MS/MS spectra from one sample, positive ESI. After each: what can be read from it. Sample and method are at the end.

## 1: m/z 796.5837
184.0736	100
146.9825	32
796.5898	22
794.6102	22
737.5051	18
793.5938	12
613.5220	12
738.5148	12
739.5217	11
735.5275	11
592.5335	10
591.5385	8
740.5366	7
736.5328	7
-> Tentative composition C45H83NO8P+. tR 609 s.

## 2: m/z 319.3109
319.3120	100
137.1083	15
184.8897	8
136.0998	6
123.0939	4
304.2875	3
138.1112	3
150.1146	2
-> Tentative composition C21H39N2+. tR 609 s.
Annotated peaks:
  136.0998: C8H12N2+•
  137.1083: C8H13N2+ (C13H26 lost)
  150.1146: C9H14N2+•
  304.2875: C20H36N2+•
  319.3120: C21H39N2+ precursor

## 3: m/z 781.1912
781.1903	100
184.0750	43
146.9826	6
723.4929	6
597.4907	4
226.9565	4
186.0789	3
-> Likely siloxane background ion. A better scan would help confirm this. tR 627 s.

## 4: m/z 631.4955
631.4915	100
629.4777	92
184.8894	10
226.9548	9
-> Tentative composition C37H68NaO6+. A better scan would help confirm this. tR 628 s.

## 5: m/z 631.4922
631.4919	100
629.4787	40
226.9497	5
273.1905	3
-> The ion is C37H68NaO6+. A better scan would help confirm this. tR 630 s.

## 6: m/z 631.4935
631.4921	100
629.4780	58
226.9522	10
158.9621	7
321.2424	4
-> The ion is C37H68NaO6+. A better scan would help confirm this. tR 631 s.

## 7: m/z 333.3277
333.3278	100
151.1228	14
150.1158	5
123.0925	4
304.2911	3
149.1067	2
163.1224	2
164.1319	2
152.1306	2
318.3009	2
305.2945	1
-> Tentative composition C22H41N2+. tR 634 s.
Annotated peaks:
  123.0925: C7H11N2+
  149.1067: C9H13N2+ (C13H28 lost)
  150.1158: C9H14N2+•
  151.1228: C9H15N2+ (C13H26 lost)
  163.1224: C10H15N2+ (C12H26 lost)
  164.1319: C10H16N2+•
  333.3278: C22H41N2+ precursor

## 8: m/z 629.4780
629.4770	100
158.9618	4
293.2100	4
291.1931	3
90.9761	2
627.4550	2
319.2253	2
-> Tentative composition C37H66NaO6+. A better scan would help confirm this. tR 638 s.

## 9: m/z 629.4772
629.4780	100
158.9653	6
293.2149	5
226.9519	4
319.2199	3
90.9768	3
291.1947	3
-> Tentative composition C37H66NaO6+. A better scan would help confirm this. tR 640 s.

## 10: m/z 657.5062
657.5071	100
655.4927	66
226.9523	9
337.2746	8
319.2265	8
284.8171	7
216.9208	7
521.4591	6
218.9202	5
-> Tentative composition C39H70NaO6+. tR 642 s.

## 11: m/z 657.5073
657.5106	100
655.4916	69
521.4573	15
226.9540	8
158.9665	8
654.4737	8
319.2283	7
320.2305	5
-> Tentative composition C39H70NaO6+. tR 643 s.

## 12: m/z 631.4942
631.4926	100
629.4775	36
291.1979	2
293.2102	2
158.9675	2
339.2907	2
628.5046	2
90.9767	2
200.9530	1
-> Tentative composition C37H68NaO6+. A better scan would help confirm this. tR 644 s.

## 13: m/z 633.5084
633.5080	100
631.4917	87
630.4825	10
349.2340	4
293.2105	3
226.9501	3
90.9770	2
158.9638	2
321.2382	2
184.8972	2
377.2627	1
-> Tentative composition C37H70NaO6+. tR 646 s.

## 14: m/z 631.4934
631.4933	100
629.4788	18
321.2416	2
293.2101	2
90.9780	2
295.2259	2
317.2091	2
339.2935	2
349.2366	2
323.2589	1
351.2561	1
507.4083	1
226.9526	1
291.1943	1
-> Tentative composition C37H68NaO6+. A better scan would help confirm this. tR 648 s.

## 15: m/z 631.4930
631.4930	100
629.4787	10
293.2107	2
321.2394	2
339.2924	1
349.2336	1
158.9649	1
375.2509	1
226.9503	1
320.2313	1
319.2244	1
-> The ion is C37H68NaO6+. A better scan would help confirm this. tR 649 s.

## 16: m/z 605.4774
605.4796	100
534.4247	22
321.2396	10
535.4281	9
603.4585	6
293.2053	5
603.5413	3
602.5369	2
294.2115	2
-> C35H66NaO6+; most likely C35H66O6 as [M+Na]+. No structure assigned. A better scan would help confirm this. tR 649 s.
Annotated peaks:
  321.2396: C18H34NaO3+
  605.4796: C35H66NaO6+ precursor

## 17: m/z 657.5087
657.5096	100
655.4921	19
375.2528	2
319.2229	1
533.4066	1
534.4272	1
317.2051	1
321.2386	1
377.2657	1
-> The ion is C39H70NaO6+. tR 652 s.

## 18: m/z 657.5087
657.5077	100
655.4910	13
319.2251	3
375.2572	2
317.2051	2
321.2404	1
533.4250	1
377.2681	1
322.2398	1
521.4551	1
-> The ion is C39H70NaO6+. tR 652 s.

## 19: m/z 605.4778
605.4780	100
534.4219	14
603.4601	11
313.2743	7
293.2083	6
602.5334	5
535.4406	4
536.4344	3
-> Tentative composition C35H66NaO6+. A better scan would help confirm this. tR 653 s.

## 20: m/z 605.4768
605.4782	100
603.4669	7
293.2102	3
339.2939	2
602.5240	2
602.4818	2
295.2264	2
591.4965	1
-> Tentative composition C35H66NaO6+. A better scan would help confirm this. tR 656 s.

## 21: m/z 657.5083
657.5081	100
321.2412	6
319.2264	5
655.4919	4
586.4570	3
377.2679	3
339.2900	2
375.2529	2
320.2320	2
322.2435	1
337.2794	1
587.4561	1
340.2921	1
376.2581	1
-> C39H70NaO6+; most likely C39H70O6 as [M+Na]+. No structure assigned. tR 657 s.
Annotated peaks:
  339.2900: C21H39O3+
  657.5081: C39H70NaO6+ precursor

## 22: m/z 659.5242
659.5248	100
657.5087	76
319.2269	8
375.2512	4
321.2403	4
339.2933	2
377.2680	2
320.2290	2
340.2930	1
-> The ion is C39H72NaO6+. tR 659 s.

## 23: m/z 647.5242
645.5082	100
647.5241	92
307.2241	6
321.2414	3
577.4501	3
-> Tentative composition C38H72NaO6+. tR 660 s.

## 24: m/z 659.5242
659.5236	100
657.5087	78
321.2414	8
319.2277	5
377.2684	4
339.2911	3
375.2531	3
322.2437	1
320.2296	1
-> The ion is C39H72NaO6+. tR 661 s.

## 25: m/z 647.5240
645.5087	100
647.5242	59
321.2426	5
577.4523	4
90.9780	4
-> Tentative composition C38H72NaO6+. tR 663 s.

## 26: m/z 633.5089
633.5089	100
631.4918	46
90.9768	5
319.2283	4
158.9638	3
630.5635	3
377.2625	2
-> Tentative composition C37H70NaO6+. tR 667 s.

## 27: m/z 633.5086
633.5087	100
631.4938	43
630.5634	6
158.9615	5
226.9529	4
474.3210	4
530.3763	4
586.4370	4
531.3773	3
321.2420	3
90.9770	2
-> Likely inorganic or metal-containing ion. A better scan would help confirm this. tR 669 s.

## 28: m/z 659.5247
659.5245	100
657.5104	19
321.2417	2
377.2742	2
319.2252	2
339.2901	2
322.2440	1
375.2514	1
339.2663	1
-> The ion is C39H72NaO6+. tR 670 s.

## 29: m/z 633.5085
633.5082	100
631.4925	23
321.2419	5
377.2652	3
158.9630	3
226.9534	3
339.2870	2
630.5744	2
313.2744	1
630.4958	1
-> Tentative composition C37H70NaO6+. tR 671 s.

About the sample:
Source given for the study: food metagenome
Acquired on: maXis
Method: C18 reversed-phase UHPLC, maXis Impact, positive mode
Material: beef
Extract: ethanol
Dataset: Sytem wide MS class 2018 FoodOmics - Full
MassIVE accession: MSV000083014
